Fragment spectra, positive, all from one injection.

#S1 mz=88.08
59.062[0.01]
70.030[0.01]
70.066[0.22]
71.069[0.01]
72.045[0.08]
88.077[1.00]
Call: Unknown. Retention time: 156 s.

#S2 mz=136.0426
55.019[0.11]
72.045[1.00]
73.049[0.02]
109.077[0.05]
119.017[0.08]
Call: Small ions: 72.045 C3H6NO+. Retention time: 180 s.

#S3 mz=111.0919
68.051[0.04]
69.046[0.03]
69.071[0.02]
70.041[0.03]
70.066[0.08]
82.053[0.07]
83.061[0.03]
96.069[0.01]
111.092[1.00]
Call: Small ions: 83.061 C4H7N2+, 70.066 C4H8N+, 69.071 C5H9+, 69.046 C3H5N2+. Retention time: 221 s.

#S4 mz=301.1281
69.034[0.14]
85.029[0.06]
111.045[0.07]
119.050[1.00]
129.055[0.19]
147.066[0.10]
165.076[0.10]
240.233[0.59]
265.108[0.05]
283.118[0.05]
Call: Small ions: 129.055 C6H9O3+, 111.045 C6H7O2+, 85.029 C4H5O2+, 69.034 C4H5O+. Retention time: 149 s.

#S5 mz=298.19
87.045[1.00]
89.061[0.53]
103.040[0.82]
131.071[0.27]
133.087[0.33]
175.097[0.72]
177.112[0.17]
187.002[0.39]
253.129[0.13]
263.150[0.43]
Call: Small ions: 133.087 C6H13O3+, 89.061 C4H9O2+, 87.045 C4H7O2+. Retention time: 224 s.

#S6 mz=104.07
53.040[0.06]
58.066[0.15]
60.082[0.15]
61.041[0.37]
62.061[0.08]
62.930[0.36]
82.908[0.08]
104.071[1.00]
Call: Small ions: 60.082 C3H10N+, 58.066 C3H8N+. Retention time: 210 s.

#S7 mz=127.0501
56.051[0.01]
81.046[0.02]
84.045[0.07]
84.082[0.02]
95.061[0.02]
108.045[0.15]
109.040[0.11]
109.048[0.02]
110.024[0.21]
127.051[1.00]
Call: Small ions: 110.024 C5H4NO2+, 109.040 C5H5N2O+, 95.061 C5H7N2+, 84.045 C4H6NO+, 81.046 C4H5N2+. Retention time: 151 s.

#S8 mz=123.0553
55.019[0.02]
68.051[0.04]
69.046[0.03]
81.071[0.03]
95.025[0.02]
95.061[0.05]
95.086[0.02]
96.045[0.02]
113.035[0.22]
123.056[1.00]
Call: Small ions: 96.045 C5H6NO+, 95.061 C5H7N2+, 95.025 C4H3N2O+, 69.046 C3H5N2+, 68.051 C4H6N+. Retention time: 165 s.

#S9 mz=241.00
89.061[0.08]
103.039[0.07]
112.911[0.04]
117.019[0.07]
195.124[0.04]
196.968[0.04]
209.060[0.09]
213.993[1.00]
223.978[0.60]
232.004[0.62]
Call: Small ions: 117.019 C4H5O4+, 103.039 C4H7O3+. Retention time: 215 s.

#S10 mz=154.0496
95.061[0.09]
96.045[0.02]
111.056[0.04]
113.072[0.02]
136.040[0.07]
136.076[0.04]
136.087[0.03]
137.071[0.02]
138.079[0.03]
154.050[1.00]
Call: Small ions: 96.045 C5H6NO+. Retention time: 142 s.

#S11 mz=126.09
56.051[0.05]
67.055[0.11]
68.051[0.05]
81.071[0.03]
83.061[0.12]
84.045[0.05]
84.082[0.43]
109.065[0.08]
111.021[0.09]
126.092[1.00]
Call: Small ions: 109.065 C7H9O+, 84.082 C5H10N+, 83.061 C4H7N2+, 68.051 C4H6N+. Retention time: 208 s.

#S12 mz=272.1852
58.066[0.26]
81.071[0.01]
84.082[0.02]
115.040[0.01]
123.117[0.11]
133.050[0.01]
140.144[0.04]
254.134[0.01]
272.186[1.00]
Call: Small ions: 140.144 C9H18N+, 123.117 C9H15+, 84.082 C5H10N+. Retention time: 206 s.

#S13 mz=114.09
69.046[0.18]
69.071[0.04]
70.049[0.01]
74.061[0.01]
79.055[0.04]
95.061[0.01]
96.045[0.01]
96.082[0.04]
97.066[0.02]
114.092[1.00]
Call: Small ions: 69.046 C3H5N2+. Retention time: 173 s.

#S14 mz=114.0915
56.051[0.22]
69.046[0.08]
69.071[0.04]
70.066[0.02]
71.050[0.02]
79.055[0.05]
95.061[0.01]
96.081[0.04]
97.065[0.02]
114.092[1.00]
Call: Small ions: 97.065 C6H9O+, 96.081 C6H10N+, 71.050 C4H7O+, 70.066 C4H8N+, 69.071 C5H9+, 69.046 C3H5N2+. Retention time: 152 s.

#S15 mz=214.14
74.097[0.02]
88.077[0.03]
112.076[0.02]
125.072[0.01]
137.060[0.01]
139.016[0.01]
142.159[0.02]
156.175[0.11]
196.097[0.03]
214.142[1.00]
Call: Small ions: 142.159 C9H20N+, 74.097 C4H12N+. Retention time: 204 s.

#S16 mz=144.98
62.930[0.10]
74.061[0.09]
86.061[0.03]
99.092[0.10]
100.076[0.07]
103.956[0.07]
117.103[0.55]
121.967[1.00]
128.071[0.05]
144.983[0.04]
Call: Not annotated. Retention time: 188 s.

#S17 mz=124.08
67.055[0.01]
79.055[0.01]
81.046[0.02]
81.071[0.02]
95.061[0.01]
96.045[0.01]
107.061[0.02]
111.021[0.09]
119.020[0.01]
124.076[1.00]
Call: Not annotated. Retention time: 178 s.

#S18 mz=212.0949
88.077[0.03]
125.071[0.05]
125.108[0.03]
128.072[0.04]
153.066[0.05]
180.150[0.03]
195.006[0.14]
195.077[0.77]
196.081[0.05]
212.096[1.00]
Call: Unknown. Retention time: 176 s.

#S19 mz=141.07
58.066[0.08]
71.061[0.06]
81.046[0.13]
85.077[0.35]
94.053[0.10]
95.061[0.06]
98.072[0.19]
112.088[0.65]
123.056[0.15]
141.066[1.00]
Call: Not annotated. Retention time: 148 s.

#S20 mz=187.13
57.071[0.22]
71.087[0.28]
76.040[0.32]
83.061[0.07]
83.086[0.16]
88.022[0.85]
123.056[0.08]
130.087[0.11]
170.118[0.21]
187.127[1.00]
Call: No annotation. Retention time: 181 s.

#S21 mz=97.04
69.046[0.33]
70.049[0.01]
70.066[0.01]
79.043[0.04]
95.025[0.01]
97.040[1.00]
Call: Small ions: 69.046 C3H5N2+. Retention time: 147 s.

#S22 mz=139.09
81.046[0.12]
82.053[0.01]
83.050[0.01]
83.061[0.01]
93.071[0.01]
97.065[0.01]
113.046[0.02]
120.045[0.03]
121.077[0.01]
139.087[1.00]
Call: Not annotated. Retention time: 162 s.

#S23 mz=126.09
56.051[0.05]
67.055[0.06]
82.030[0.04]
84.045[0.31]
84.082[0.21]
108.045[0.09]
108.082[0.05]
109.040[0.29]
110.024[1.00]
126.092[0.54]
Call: Small ions: 84.082 C5H10N+. Retention time: 155 s.

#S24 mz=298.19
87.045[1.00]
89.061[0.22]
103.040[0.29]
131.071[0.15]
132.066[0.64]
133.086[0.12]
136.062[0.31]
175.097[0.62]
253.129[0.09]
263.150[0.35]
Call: Small ions: 89.061 C4H9O2+, 87.045 C4H7O2+. Retention time: 150 s.

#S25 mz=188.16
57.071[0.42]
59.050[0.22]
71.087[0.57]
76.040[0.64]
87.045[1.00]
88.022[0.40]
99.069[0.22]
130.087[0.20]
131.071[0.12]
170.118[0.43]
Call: Unknown. Retention time: 180 s.

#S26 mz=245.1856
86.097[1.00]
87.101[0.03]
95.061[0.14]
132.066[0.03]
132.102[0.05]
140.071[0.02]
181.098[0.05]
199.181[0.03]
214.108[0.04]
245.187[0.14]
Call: Small ions: 86.097 C5H12N+. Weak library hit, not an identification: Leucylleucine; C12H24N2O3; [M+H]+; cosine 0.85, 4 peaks. Retention time: 152 s.

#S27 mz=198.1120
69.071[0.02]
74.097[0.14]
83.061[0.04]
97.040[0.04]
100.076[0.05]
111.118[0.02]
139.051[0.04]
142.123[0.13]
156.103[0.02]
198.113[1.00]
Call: Small ions: 156.103 C8H14NO2+, 142.123 C8H16NO+, 139.051 C6H7N2O2+, 111.118 C8H15+, 100.076 C5H10NO+, 74.097 C4H12N+, 69.071 C5H9+. Retention time: 207 s.

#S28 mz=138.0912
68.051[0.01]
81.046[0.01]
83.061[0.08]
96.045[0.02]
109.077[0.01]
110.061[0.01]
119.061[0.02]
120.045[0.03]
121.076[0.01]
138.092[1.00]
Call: Small ions: 110.061 C6H8NO+, 109.077 C6H9N2+, 96.045 C5H6NO+, 83.061 C4H7N2+, 81.046 C4H5N2+, 68.051 C4H6N+. Retention time: 147 s.

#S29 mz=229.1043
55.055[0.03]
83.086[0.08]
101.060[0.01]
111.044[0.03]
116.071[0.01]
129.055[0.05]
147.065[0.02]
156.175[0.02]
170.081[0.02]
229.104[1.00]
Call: Small ions: 101.060 C5H9O2+, 83.086 C6H11+, 55.055 C4H7+. Retention time: 175 s.

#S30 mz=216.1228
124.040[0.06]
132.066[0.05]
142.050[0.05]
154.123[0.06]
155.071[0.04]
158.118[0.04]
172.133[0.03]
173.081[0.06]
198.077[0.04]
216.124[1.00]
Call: Small ions: 155.071 C8H11O3+, 154.123 C9H16NO+, 142.050 C6H8NO3+, 132.066 C5H10NO3+. Retention time: 159 s.

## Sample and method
Organism: Avena barbata
MS platform: Q Exactive
Preparation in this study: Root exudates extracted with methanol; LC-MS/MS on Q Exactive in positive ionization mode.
Setting: hydroponic culture
Method: positive mode, MS/MS, Q Exactive
Extract: methanol
Time: 3 weeks
Material: root exudate
Study: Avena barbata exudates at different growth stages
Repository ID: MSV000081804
